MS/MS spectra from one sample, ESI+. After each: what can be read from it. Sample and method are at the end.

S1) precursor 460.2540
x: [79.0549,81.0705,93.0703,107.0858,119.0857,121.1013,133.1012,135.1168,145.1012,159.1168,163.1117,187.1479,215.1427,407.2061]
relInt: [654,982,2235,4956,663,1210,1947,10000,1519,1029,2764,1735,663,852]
label: ["C6H7+","C6H9+","C7H9+","C8H11+","C9H11+","C9H13+","C10H13+","C10H15+","C11H13+","C12H15+","C11H15O+","C14H19+","C15H19O+","C22H31O7+"]
ID: Ion formula probably C22H38NO9+. This ion alone may not settle the call. Retention time: 255 s.

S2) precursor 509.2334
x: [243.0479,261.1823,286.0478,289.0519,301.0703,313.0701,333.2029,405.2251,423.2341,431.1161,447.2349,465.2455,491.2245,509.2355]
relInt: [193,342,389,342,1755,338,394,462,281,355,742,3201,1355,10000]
label: ["C8H12NaO7+","C15H26NaO2+",null,null,null,null,"C18H30NaO4+","C21H34NaO6+",null,null,"C23H36NaO7+","C23H38NaO8+","C24H36NaO9+","precursor"]
ID: Ion C24H38NaO10+, likely [M+Na]+ of C24H38O10; structure open. Retention time: 263 s.

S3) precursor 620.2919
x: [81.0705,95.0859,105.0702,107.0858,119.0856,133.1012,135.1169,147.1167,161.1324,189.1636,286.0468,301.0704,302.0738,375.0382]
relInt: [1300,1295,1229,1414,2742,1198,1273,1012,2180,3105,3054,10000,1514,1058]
label: ["C6H9+","C7H11+","C8H9+","C8H11+","C9H11+","C10H13+","C10H15+","C11H15+","C12H17+","C14H21+","C15H10O6+•","C16H13O6+",null,null]
ID: Ion C28H46NO14+, likely [M+NH4]+ of C28H42O14; structure open. A better scan would help confirm this. Retention time: 264 s.

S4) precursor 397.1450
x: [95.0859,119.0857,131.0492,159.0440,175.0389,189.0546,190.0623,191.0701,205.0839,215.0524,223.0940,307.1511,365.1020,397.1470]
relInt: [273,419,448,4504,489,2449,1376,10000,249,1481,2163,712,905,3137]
label: [null,"C9H11+","C9H7O+","C10H7O2+","C10H7O3+","C11H9O3+","C11H10O3+•","C11H11O3+",null,"C7H12NaO6+","C10H16NaO4+","C15H24NaO5+",null,"precursor"]
ID: Ion C17H26NaO9+, likely [M+Na]+ of C17H26O9; structure open. Retention time: 254 s.

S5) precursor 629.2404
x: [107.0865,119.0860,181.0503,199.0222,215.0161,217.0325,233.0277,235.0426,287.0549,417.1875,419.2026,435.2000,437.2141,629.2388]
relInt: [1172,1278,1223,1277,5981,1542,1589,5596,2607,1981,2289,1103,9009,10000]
label: ["C8H11+","C9H11+","C9H9O4+","C6H8NaO6+","C6H8NaO7+","C6H10NaO7+","C6H10NaO8+","C6H12NaO8+","C15H11O6+","C21H30NaO7+",null,"C21H32NaO8+","C21H34NaO8+","precursor"]
ID: Ion formula probably C27H42NaO15+. This ion alone may not settle the call. Retention time: 243 s.

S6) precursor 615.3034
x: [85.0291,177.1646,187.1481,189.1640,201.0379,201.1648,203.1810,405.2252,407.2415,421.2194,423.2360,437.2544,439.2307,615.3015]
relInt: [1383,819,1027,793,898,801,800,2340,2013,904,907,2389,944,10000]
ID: Fragments with one fitting formula: 85.0291 C4H5O2+. No formula scored well. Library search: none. Retention time: 235 s.

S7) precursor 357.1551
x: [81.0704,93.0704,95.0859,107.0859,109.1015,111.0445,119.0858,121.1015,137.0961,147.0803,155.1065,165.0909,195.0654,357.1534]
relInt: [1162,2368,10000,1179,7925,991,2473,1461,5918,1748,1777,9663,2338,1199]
label: ["C6H9+","C7H9+","C7H11+","C8H11+","C8H13+","C6H7O2+","C9H11+","C9H13+","C9H13O+","C10H11O+","C9H15O2+","C10H13O2+","C10H11O4+","precursor"]
ID: Ion formula probably C17H25O8+. This ion alone may not settle the call. Retention time: 253 s.

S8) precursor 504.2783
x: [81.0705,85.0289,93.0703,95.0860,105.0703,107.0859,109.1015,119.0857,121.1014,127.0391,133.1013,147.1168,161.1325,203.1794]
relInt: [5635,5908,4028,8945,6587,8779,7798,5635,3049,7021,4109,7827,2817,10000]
label: ["C6H9+","C4H5O2+","C7H9+","C7H11+","C8H9+","C8H11+","C8H13+","C9H11+","C9H13+","C6H7O3+","C10H13+","C11H15+","C12H17+","C15H23+"]
ID: Ion C24H42NO10+, likely [M+NH4]+ of C24H38O10; structure open. A better scan would help confirm this. Retention time: 262 s.

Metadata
Species: Stachytarpheta cayennensis
Acquired on: Q Exactive
Material: plant
Latitude and longitude as deposited: 21.64 N, 158.05 W
Method: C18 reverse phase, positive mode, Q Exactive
Extract: methanol-water (4:1)
Study: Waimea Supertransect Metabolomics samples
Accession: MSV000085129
